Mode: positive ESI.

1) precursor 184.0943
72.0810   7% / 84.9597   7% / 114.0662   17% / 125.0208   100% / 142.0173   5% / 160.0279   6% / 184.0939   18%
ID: Tentatively Carnitine, C[N+](C)(C)CC(O)CC(=O)O (C7H15NO3, [M+Na]+). Retention 0.3 min.
Fragment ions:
  184.0939 = C7H15NNaO3+ precursor
  125.0208 = C4H6NaO3+ loss of C3H9N
  72.0810 = C4H10N+ loss of C3H5NaO3
Possible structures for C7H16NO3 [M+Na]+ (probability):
  0.63 Carnitine, C[N+](C)(C)CC(O)CC(=O)O
  0.37 none of these

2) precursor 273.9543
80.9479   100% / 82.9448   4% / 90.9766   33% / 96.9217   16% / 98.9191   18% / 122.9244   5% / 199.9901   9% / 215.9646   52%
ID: Likely inorganic or metal-containing ion. Retention 0.2 min.

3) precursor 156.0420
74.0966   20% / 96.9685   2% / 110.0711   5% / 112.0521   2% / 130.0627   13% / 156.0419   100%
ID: Likely inorganic or metal-containing ion. A better scan would help confirm this. Retention 0.2 min.

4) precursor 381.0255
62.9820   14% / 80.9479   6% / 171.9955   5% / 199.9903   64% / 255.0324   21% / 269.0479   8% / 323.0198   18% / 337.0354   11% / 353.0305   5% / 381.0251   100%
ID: Best ion formula, uncertain: C14H10ClF4N2O4+. Retention 0.3 min.
Fragment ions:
  381.0251 = C14H10ClF4N2O4+ precursor
  353.0305 = C13H10ClF4N2O3+ loss of CO
  337.0354 = C13H10ClF4N2O2+ loss of CO2
  323.0198 = C12H8ClF4N2O2+ loss of C2H2O2
  255.0324 = C11H9ClFN2O2+ loss of C3HF3O2
Possible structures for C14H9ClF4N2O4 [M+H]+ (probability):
  0.23 flufenpyr, Cc1c(C(F)(F)F)cnn(-c2cc(OCC(=O)O)c(Cl)cc2F)c1=O
  0.77 none of these

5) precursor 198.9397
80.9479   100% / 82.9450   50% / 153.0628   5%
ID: Likely inorganic or metal-containing ion. Retention 0.3 min.

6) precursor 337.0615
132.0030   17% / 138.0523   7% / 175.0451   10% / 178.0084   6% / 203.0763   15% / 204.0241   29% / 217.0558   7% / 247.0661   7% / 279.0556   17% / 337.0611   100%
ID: Ranked ion formulas (unconfirmed): C16H14N2NaO3S+ (89% of fragment height). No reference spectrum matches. Retention 0.3 min.

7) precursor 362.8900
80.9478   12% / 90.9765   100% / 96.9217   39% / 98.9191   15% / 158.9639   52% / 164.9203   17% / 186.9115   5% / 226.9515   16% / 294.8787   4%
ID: Likely inorganic or metal-containing ion. Retention 0.2 min.

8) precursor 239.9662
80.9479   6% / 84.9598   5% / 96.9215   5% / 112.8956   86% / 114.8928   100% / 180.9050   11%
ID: Likely inorganic or metal-containing ion. Retention 0.2 min.

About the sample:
Sample origin: Homo sapiens
MS platform: Q Exactive
Preparation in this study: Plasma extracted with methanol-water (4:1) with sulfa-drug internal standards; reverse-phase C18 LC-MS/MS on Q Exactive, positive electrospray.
This injection: material: blood plasma; clinical group: sleep deprivation; method: C18 positive mode Q Exactive; sampling clock time: 17:20; time: Visit2; extract: methanol-water (4:1)
Data set: ONR Primary - Human-Plasma
Keywords: GNPS, metabolomics, sleep, humans
